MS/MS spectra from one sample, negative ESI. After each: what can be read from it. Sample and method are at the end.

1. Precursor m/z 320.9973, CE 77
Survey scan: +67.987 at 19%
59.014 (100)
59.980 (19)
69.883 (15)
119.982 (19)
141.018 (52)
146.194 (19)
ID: Reads as salt cluster ion (C8H12O8Na2K-). It comes off at 9.1 min.

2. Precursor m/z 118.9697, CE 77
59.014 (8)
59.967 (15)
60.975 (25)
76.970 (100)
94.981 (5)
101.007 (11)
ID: Likely inorganic or metal-containing ion. The spectrum may be mixed. It comes off at 9.1 min.

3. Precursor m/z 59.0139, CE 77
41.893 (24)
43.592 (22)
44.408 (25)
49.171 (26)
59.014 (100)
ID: The ion is C2H3O2-. A better scan would help confirm this. It comes off at 9.1 min.

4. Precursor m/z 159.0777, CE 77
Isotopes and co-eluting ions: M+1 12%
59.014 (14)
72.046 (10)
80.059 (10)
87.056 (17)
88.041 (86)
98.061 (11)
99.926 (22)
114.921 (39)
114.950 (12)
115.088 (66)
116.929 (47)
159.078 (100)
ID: Likely alanyl-L-alanine, CC(N)C(=O)NC(C)C(=O)O or a close isomer (C6H12N2O3, [M-H]-). Class: Carboxylic acids and derivatives. It comes off at 9.1 min.
Structure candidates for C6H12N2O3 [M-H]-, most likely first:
- 0.84 alanyl-L-alanine, CC(N)C(=O)NC(C)C(=O)O
- 0.03 4-amino-2-(aminomethyl)-3-oxopentanoic acid, CC(N)C(=O)C(CN)C(=O)O
- 0.13 something else
Assigned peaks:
- 159.078: C6H11N2O3- (precursor)
- 115.088: C5H11N2O-
- 98.061: C5H8NO-
- 88.041: C3H6NO2-
- 87.056: C3H7N2O-
- 72.046: C3H6NO-
- 59.014: C2H3O2-

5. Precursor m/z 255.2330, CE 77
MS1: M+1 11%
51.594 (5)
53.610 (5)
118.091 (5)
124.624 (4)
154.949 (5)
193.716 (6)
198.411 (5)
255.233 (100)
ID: The ion is C16H31O2-. A better scan would help confirm this. It comes off at 9.1 min.

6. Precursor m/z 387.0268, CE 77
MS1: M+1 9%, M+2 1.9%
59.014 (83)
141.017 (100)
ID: Reads as salt cluster ion (C10H15O10Na4-). It comes off at 9.1 min.

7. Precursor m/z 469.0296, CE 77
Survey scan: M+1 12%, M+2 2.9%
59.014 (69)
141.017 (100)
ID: Reads as salt cluster ion (C12H18O12Na5-). It comes off at 9.1 min.

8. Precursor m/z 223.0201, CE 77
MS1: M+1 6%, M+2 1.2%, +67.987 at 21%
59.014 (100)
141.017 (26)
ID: Reads as salt cluster ion (C6H9O6Na2-). It comes off at 9.1 min.

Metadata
Source: Escherichia coli
MS platform: Thermo Orbitrap Exploris 240
This injection: dose: 4x MIC; time: 0 h; material: bacterial cell pellet; strain: clinical isolate
Study: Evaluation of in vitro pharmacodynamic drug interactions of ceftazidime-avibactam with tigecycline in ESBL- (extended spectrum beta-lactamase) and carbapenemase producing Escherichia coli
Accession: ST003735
